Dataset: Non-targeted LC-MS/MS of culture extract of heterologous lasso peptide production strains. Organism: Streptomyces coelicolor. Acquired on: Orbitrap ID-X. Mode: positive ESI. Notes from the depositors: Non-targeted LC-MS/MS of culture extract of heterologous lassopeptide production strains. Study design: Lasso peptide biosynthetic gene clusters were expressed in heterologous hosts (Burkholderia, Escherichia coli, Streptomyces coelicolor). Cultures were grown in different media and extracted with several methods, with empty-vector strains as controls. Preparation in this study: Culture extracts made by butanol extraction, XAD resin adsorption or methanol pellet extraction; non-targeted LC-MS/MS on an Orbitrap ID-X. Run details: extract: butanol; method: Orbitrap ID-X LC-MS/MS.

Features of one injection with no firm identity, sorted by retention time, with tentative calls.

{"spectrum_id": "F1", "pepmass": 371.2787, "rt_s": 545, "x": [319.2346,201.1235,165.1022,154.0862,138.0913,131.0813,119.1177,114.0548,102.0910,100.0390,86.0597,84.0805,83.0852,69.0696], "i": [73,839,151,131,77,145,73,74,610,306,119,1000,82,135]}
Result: Low-mass fragments fit 165.1022 C9H13N2O+, 154.0862 C8H12NO2+, 138.0913 C8H12NO+, 131.0813 C5H11N2O2+, 119.1177 C5H15N2O+, 114.0548 C5H8NO2+, 100.0390 C4H6NO2+, 86.0597 C4H8NO+, 84.0805 C5H10N+, 83.0852 C6H11+, 69.0696 C5H9+. Commonly read as 84.0805 (lysine or pipecolate immonium), though other structures fit. Formula: undetermined. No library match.

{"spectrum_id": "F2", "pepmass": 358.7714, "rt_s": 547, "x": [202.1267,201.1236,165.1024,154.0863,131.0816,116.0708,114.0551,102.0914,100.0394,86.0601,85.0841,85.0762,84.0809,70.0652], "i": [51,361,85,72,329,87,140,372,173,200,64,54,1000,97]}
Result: Low-mass fragments fit 154.0863 C8H12NO2+, 131.0816 C5H11N2O2+, 116.0708 C5H10NO2+, 114.0551 C5H8NO2+, 102.0914 C5H12NO+, 100.0394 C4H6NO2+, 86.0601 C4H8NO+, 85.0762 C4H9N2+, 84.0809 C5H10N+, 70.0652 C4H8N+. Commonly read as 84.0809 (lysine or pipecolate immonium), though other structures fit. Formula: undetermined. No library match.

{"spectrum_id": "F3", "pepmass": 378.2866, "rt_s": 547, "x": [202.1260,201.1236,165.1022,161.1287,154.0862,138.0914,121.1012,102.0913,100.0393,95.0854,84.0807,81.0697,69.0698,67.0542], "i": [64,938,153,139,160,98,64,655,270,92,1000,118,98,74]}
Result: Low-mass fragments fit 165.1022 C9H13N2O+, 161.1287 C7H17N2O2+, 154.0862 C8H12NO2+, 138.0914 C8H12NO+, 121.1012 C9H13+, 102.0913 C5H12NO+, 100.0393 C4H6NO2+, 95.0854 C7H11+, 84.0807 C5H10N+, 81.0697 C6H9+, 69.0698 C5H9+, 67.0542 C5H7+. Commonly read as 84.0807 (lysine or pipecolate immonium), though other structures fit. Formula: undetermined. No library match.

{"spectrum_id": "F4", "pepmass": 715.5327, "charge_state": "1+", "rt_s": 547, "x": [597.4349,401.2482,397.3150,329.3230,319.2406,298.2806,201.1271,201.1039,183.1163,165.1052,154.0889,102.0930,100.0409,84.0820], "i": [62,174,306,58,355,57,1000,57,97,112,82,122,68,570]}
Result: Ion formula probably C36H71N6O8+.
Structure candidates for C36H70N6O8 [M+H]+, most likely first: CC(C)CCCCCCCCCC(=O)N(O)CCCCCNC(=O)CCC(=O)N(O)CCCCCNC(=O)CCC(=O)N(O)CCCCCN, p=0.11; CCCCCCCCCCCCC(=O)N(O)CCCCCNC(=O)CCC(=O)N(O)CCCCCNC(=O)CCC(=O)N(O)CCCCCN, p=0.05; none of these, p=0.84
Peak assignments: 397.3150: C16H41N6O5+; 201.1271: C14H17O+; 183.1163: C14H15+

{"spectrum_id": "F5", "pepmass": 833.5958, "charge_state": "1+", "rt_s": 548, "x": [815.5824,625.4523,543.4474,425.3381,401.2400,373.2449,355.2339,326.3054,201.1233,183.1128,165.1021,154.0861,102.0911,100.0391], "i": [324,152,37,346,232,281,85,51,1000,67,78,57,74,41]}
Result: Neutral losses: H2O to 815.5824. Low-mass fragments fit 165.1021 C9H13N2O+, 154.0861 C8H12NO2+, 102.0911 C5H12NO+. Formula: undetermined. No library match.

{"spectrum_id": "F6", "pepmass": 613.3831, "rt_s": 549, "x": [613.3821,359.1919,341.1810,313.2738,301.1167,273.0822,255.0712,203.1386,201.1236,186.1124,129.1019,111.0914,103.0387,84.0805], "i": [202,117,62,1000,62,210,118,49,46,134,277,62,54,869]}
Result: Low-mass fragments fit 111.0914 C6H11N2+, 103.0387 C4H7O3+, 84.0805 C5H10N+. Commonly read as 84.0805 (lysine or pipecolate immonium), though other structures fit. Formula candidates: C30H53N4O9+ 0.12. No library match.

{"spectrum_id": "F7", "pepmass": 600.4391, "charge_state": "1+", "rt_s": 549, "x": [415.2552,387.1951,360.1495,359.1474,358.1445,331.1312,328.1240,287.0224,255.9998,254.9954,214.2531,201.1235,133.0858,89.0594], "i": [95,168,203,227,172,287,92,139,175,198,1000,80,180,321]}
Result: Low-mass fragments fit 133.0858 C6H13O3+, 89.0594 C4H9O2+. Commonly read as 133.0858 (polyethylene glycol unit), 89.0594 (polyethylene glycol unit), though other structures fit. Formula: undetermined. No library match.

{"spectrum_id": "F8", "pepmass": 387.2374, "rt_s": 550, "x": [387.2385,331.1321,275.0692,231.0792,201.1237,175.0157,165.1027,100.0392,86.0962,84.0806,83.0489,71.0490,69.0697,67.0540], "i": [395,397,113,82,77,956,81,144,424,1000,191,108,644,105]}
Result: Low-mass fragments fit 165.1027 C9H13N2O+, 100.0392 C4H6NO2+, 86.0962 C5H12N+, 84.0806 C5H10N+, 83.0489 C5H7O+, 71.0490 C4H7O+, 69.0697 C5H9+, 67.0540 C5H7+. Commonly read as 86.0962 (leucine or isoleucine immonium), 84.0806 (lysine or pipecolate immonium), though other structures fit. Formula: undetermined. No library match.

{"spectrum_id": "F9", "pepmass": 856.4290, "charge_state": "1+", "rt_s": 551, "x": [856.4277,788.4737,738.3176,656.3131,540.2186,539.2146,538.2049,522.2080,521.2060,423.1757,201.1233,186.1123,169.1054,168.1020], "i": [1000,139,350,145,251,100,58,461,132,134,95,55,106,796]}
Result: Formula: undetermined. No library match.

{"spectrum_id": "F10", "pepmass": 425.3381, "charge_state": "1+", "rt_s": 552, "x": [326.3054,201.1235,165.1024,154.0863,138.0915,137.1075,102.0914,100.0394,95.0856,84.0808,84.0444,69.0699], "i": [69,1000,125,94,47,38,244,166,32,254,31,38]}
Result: Ion formula probably C24H45N2O4+.
Peak assignments: 326.3054: C20H40NO2+; 201.1235: C9H17N2O3+; 165.1024: C9H13N2O+; 154.0863: C8H12NO2+; 138.0915: C8H12NO+; 102.0914: C5H12NO+; 100.0394: C4H6NO2+; 84.0808: C5H10N+

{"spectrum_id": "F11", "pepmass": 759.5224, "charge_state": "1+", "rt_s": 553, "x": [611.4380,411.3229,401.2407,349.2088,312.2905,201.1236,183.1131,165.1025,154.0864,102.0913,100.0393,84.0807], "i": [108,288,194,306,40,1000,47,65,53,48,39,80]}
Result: Low-mass fragments fit 165.1025 C9H13N2O+, 154.0864 C8H12NO2+, 84.0807 C5H10N+. Formula: undetermined. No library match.

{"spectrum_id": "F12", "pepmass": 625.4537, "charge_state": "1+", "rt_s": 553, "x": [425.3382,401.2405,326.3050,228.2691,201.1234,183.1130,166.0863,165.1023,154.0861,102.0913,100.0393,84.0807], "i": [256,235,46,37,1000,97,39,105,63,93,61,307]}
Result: Low-mass fragments fit 165.1023 C9H13N2O+, 154.0861 C8H12NO2+, 102.0913 C5H12NO+, 100.0393 C4H6NO2+, 84.0807 C5H10N+. Commonly read as 84.0807 (lysine or pipecolate immonium), though other structures fit. Formula candidates: C33H61N4O7+ 0.17. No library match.

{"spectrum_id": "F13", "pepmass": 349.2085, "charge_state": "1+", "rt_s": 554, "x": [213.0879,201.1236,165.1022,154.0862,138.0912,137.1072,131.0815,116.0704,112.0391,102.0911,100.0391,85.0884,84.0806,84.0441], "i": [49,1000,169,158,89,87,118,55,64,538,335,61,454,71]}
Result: Formula candidates: C14H29N4O6+ 0.84. Top candidate: [M+H]+ of C14H28N4O6. Assuming C14H29N4O6+: main product ions: 201.1236 C9H17N2O3+, 165.1022 C9H13N2O+, 154.0862 C8H12NO2+, 138.0912 C8H12NO+, 137.1072 C8H13N2+, 131.0815 C5H11N2O2+, 116.0704 C5H10NO2+, 112.0391 C5H6NO2+, 102.0911 C5H12NO+, 100.0391 C4H6NO2+, 84.0806 C5H10N+, 84.0441 C4H6NO+. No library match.

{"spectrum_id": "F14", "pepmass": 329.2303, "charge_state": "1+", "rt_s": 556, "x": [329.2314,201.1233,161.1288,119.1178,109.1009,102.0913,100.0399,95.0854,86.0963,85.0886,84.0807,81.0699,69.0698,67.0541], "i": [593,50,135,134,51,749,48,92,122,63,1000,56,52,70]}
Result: Low-mass fragments fit 119.1178 C5H15N2O+, 109.1009 C8H13+, 102.0913 C5H12NO+, 95.0854 C7H11+, 86.0963 C5H12N+, 84.0807 C5H10N+, 81.0699 C6H9+, 69.0698 C5H9+, 67.0541 C5H7+. Commonly read as 84.0807 (lysine or pipecolate immonium), though other structures fit. Formula candidates: C14H29N6O3+ 0.43. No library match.

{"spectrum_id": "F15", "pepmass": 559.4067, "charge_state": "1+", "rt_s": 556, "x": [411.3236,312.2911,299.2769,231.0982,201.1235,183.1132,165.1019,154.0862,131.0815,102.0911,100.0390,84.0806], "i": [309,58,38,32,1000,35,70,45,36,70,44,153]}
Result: Low-mass fragments fit 84.0806 C5H10N+. Commonly read as 84.0806 (lysine or pipecolate immonium), though other structures fit. Formula candidates: C28H55N4O7+ 0.09. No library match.

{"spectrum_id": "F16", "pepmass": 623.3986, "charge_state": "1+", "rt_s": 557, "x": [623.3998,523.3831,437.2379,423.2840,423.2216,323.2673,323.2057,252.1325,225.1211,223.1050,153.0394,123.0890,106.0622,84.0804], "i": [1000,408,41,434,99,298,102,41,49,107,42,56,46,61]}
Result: Likely formula C30H56N4O8 ([M+Na]+, ion C30H56N4NaO8+). Likely class: Fatty Acyls. This ion alone may not settle the call.
Peak assignments: 623.3998: C30H56N4NaO8+ precursor; 523.3831: C26H52N4NaO5+; 437.2379: C19H34N4NaO6+; 423.2216: C18H32N4NaO6+; 323.2673: C17H36N2NaO2+; 252.1325: C10H19N3NaO3+; 225.1211: C9H18N2NaO3+; 223.1050: C9H16N2NaO3+; 153.0394: C4H9O6+; 123.0890: C5H12N2Na+; 106.0622: C5H9NNa+; 84.0804: C5H10N+

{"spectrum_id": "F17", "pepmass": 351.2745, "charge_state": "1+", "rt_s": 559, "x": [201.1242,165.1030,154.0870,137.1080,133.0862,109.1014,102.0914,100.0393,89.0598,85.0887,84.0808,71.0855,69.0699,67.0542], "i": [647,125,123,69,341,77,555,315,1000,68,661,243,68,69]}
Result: Low-mass fragments fit 165.1030 C9H13N2O+, 154.0870 C8H12NO2+, 137.1080 C8H13N2+, 133.0862 C6H13O3+, 109.1014 C8H13+, 102.0914 C5H12NO+, 100.0393 C4H6NO2+, 89.0598 C4H9O2+, 84.0808 C5H10N+, 71.0855 C5H11+, 69.0699 C5H9+, 67.0542 C5H7+. Commonly read as 133.0862 (polyethylene glycol unit), 89.0598 (polyethylene glycol unit), 84.0808 (lysine or pipecolate immonium), though other structures fit. Formula: undetermined. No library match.

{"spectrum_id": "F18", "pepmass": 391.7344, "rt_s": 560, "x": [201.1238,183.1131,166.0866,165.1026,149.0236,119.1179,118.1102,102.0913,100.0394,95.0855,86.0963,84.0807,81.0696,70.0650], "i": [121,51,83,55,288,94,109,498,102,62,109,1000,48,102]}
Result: Low-mass fragments fit 166.0866 C9H12NO2+, 165.1026 C9H13N2O+, 119.1179 C5H15N2O+, 102.0913 C5H12NO+, 100.0394 C4H6NO2+, 95.0855 C7H11+, 86.0963 C5H12N+, 84.0807 C5H10N+, 70.0650 C4H8N+. Commonly read as 84.0807 (lysine or pipecolate immonium), though other structures fit. Formula: undetermined. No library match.

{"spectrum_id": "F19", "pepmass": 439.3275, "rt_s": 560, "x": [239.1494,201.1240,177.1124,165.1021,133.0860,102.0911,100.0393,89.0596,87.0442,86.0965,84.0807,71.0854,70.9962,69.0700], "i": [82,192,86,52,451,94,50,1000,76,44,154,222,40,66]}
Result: Low-mass fragments fit 165.1021 C9H13N2O+, 133.0860 C6H13O3+, 102.0911 C5H12NO+, 100.0393 C4H6NO2+, 89.0596 C4H9O2+, 87.0442 C4H7O2+, 84.0807 C5H10N+, 71.0854 C5H11+, 69.0700 C5H9+. Commonly read as 133.0860 (polyethylene glycol unit), 89.0596 (polyethylene glycol unit), 84.0807 (lysine or pipecolate immonium), though other structures fit. Formula: undetermined. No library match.

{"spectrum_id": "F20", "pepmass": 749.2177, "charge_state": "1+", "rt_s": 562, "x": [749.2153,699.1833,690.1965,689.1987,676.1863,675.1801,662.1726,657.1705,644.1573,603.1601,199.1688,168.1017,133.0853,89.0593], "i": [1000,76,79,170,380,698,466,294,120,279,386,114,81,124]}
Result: Neutral losses: C6H10O4 to 603.1601. Low-mass fragments fit 89.0593 C4H9O2+. Commonly read as 89.0593 (polyethylene glycol unit), though other structures fit. Formula: undetermined. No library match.

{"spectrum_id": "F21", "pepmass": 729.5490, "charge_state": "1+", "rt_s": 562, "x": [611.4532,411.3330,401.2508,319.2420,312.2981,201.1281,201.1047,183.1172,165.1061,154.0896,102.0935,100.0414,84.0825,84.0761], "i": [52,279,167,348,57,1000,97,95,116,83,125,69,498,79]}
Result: Tentatively CCCCCCCCCCCCCC(=O)N(O)CCCCCNC(=O)CCC(=O)N(O)CCCCCNC(=O)CCC(=O)N(O)CCCCCN or a related isomer (C37H72N6O8, [M+H]+).
Peak assignments: 411.3330: C22H43N4O3+; 401.2508: C17H33N6O5+; 319.2420: C24H31+; 201.1281: C14H17O+; 183.1172: C14H15+

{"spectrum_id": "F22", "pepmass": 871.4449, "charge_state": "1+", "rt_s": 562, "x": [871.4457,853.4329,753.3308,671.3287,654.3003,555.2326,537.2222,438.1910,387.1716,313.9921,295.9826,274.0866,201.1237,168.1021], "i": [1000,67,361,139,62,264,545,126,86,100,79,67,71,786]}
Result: Formula: undetermined. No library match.

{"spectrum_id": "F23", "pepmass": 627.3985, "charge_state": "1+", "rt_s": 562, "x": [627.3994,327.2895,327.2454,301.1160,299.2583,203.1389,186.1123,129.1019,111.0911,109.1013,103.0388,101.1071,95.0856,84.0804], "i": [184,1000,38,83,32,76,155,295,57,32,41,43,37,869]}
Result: Low-mass fragments fit 111.0911 C6H11N2+, 84.0804 C5H10N+. Commonly read as 84.0804 (lysine or pipecolate immonium), though other structures fit. Formula candidates: C29H60N2O10P+ 0.35. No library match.

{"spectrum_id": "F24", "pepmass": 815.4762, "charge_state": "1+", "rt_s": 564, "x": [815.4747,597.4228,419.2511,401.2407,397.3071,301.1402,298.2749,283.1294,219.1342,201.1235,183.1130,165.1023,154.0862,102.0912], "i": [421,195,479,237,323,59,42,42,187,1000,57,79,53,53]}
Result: Low-mass fragments fit 165.1023 C9H13N2O+, 154.0862 C8H12NO2+, 102.0912 C5H12NO+. Formula: undetermined. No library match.

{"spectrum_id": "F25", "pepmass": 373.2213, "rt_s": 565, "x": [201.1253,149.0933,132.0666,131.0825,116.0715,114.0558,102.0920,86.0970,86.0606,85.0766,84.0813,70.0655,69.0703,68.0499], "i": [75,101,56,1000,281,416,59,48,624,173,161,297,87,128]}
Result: Low-mass fragments fit 102.0920 C5H12NO+, 86.0606 C4H8NO+, 85.0766 C4H9N2+, 84.0813 C5H10N+, 70.0655 C4H8N+, 69.0703 C5H9+, 68.0499 C4H6N+. Commonly read as 84.0813 (lysine or pipecolate immonium), 70.0655 (proline immonium), though other structures fit. Formula: undetermined. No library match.

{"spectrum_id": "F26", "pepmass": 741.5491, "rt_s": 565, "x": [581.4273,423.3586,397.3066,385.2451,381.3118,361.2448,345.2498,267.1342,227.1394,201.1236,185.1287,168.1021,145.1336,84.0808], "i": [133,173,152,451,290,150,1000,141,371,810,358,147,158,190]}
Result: Low-mass fragments fit 145.1336 C7H17N2O+, 84.0808 C5H10N+. Commonly read as 84.0808 (lysine or pipecolate immonium), though other structures fit. Formula: undetermined. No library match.

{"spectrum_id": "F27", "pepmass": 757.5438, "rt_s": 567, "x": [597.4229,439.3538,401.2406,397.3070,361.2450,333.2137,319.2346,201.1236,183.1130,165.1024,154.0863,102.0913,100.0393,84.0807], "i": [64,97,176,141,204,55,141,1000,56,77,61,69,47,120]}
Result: Ion formula probably C38H73N6O9+.
Peak assignments: 597.4229: C31H57N4O7+; 439.3538: C25H47N2O4+; 401.2406: C18H33N4O6+; 361.2450: C16H33N4O5+; 333.2137: C14H29N4O5+; 319.2346: C14H31N4O4+; 201.1236: C9H17N2O3+; 183.1130: C9H15N2O2+; 165.1024: C9H13N2O+; 154.0863: C8H12NO2+; 102.0913: C5H12NO+; 100.0393: C4H6NO2+; 84.0807: C5H10N+

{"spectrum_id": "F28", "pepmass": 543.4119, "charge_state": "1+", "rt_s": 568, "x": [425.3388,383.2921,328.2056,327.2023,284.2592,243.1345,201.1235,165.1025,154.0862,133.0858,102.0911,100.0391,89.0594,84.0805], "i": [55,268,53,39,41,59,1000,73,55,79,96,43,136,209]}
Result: Low-mass fragments fit 165.1025 C9H13N2O+, 154.0862 C8H12NO2+, 133.0858 C6H13O3+, 89.0594 C4H9O2+, 84.0805 C5H10N+. Commonly read as 84.0805 (lysine or pipecolate immonium), though other structures fit. Formula candidates: C28H55N4O6+ 0.31. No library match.

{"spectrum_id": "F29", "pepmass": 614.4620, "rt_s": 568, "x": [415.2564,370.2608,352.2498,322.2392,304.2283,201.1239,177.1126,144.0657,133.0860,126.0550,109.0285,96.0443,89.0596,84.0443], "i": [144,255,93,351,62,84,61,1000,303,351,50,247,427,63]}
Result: Low-mass fragments fit 144.0657 C6H10NO3+, 133.0860 C6H13O3+, 126.0550 C6H8NO2+, 109.0285 C6H5O2+, 96.0443 C5H6NO+, 89.0596 C4H9O2+, 84.0443 C4H6NO+. Commonly read as 133.0860 (polyethylene glycol unit), 89.0596 (polyethylene glycol unit), though other structures fit. Formula: undetermined. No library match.
